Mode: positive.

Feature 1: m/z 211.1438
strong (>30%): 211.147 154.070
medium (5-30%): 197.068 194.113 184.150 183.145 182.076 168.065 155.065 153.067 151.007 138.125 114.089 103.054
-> Best ion formula, uncertain: C11H19N2O2+. Some main peaks are unassigned, so the spectrum may be mixed. It comes off at 2.3 min.

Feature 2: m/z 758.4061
strong (>30%): 344.183 245.125 [C9H17N4O4+] 227.102
medium (5-30%): 589.293 588.296 423.230 387.229 345.186 269.167 268.166 [C13H22N3O3+] 246.131 229.121 217.133 [C13H17N2O+] 199.102
-> Likely formula C37H55N7O10 ([M+H]+, ion C37H56N7O10+). Likely class: Carboxylic acids and derivatives. (p = 0.83). It comes off at 2.8 min.
Chance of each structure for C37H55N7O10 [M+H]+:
CC(NC(=O)C(N)C(C)C)C(=O)N1CCCC1C(=O)NC(Cc1ccccc1)C(=O)N1CCCC1C(=O)NC(CCC(=O)O)C(=O)NC(C(=O)O)C(C)C (in silico) 22%
not listed 78%

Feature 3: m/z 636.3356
strong (>30%): 376.189 261.127 [C19H17O+] 233.131
medium (5-30%): 377.189 279.134 [C14H19N2O4+] 262.139 [C10H20N3O5+] 234.163 229.163 [C10H21N4O2+] 228.157 [C12H22NO3+] 189.093 [C12H13O2+] 136.077 [C8H10NO+] 129.059 120.080 [C8H10N+] 70.063
-> Best ion formula, uncertain: C34H46N5O7+. A better scan would help confirm this. (p = 0.66). It comes off at 2.8 min.

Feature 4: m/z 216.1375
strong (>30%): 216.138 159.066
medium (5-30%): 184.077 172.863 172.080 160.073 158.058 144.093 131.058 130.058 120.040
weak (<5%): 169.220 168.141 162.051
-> Best ion formula, uncertain: C14H18NO+. A better scan would help confirm this. Some main peaks are unassigned, so the spectrum may be mixed. It comes off at 3.2 min.

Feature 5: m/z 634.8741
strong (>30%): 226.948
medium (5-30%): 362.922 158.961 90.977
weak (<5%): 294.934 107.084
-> Likely inorganic or metal-containing ion. (p = 0.80). It comes off at 8.4 min.

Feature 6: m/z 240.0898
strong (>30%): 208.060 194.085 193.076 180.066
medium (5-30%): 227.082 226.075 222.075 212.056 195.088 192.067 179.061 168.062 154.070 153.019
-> Likely calcium adduct ion: CaC10H18NO3+. (p = 0.77). It comes off at 4.3 min.

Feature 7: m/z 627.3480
strong (>30%): 383.221 229.152
medium (5-30%): 530.301 [C27H40N5O6+ (loss of C5H7NO)] 514.711 384.221 337.219 286.179 252.140 [C17H18NO+] 245.124 [C9H17N4O4+] 217.134 [C13H17N2O+] 211.149 183.144 155.078 137.066
-> Likely formula C32H46N6O7 ([M+H]+, ion C32H47N6O7+). A better scan would help confirm this. (p = 0.70). It comes off at 2.8 min.
Chance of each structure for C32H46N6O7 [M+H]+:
Isoleucine, L-prolyl-phenylalanyl-prolylglycyl-prolyl-, CCC(C)C(NC(=O)C1CCCN1C(=O)CNC(=O)C1CCCN1C(=O)C(Cc1ccccc1)NC(=O)C1CCCN1)C(=O)O 30%
not listed 70%

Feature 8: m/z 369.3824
strong (>30%): 324.326 [C21H42NO+ (loss of C2H7N)]
medium (5-30%): 369.384 [C23H49N2O+ (precursor)] 325.330
-> [M+H]+ of C23H48N2O; probably Stearamidopropyl dimethylamine, CCCCCCCCCCCCCCCCCC(=O)NCCCN(C)C or a near isomer. Likely class: Fatty Acyls. (p = 0.80). It comes off at 5.2 min.
Chance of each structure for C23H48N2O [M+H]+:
Stearamidopropyl dimethylamine, CCCCCCCCCCCCCCCCCC(=O)NCCCN(C)C 80%
not listed 20%

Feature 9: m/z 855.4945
strong (>30%): 496.310 361.198 360.189
medium (5-30%): 497.309 466.192 454.539 397.234 369.246 365.251 327.146 296.197 [C15H26N3O3+] 263.148 213.121 198.129
-> Best ion formula, uncertain: C43H67N8O10+. A better scan would help confirm this. (p = 0.70). It comes off at 3.0 min.
Chance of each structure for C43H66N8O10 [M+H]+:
CC(C)C(NC(=O)C(NC(=O)C1CCCN1C(=O)C(N)C(C)O)C(C)C)C(=O)NC(C(=O)N1CCCC1C(=O)N1CCCC1C(=O)NC(Cc1ccccc1)C(=O)O)C(C)C 10%
not listed 90%

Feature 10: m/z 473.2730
strong (>30%): 229.153 [C11H21N2O3+]
medium (5-30%): 245.123 [C9H17N4O4+] 230.159 218.131 217.132 [C13H17N2O+]
weak (<5%): 360.183 263.142 158.084 70.064 [C4H8N+]
-> Likely formula C25H36N4O5 ([M+H]+, ion C25H37N4O5+). A better scan would help confirm this. (p = 0.77). It comes off at 2.7 min.
Chance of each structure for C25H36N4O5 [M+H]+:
CCC(C)C(NC(=O)C1CCCN1C(=O)C(Cc1ccccc1)NC(=O)C1CCCN1)C(=O)O (in silico) 14%
not listed 86%

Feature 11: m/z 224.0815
strong (>30%): 207.054 [C13H7N2O+ (loss of NH3)] 179.060 [C12H7N2+ (loss of CH3NO)]
medium (5-30%): 222.177 212.049 208.058 181.068 180.066 171.058 155.053 153.043 152.050 [C11H6N+ (loss of C2H4N2O)] 147.081
weak (<5%): 196.080 170.079
-> Tentatively phenazine-1-carboxamide, NC(=O)c1cccc2nc3ccccc3nc12 (C13H9N3O, [M+H]+). A better scan would help confirm this. (p = 0.58). It comes off at 3.1 min.
Chance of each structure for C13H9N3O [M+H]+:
phenazine-1-carboxamide, NC(=O)c1cccc2nc3ccccc3nc12 58%
not listed 42%

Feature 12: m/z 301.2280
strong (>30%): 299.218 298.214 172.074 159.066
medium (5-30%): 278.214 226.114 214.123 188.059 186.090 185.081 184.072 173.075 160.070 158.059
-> Best ion formula, uncertain: C19H29N2O+. Another ion of the same compound would help confirm this. It comes off at 4.8 min.

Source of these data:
Organism: Pseudomonas aeruginosa
Mass spectrometer: microTOF LC
Study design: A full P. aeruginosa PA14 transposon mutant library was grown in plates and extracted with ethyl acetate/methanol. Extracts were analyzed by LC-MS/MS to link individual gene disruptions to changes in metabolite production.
Extract: ethyl acetate/methanol
Strain: PA14
Genotype: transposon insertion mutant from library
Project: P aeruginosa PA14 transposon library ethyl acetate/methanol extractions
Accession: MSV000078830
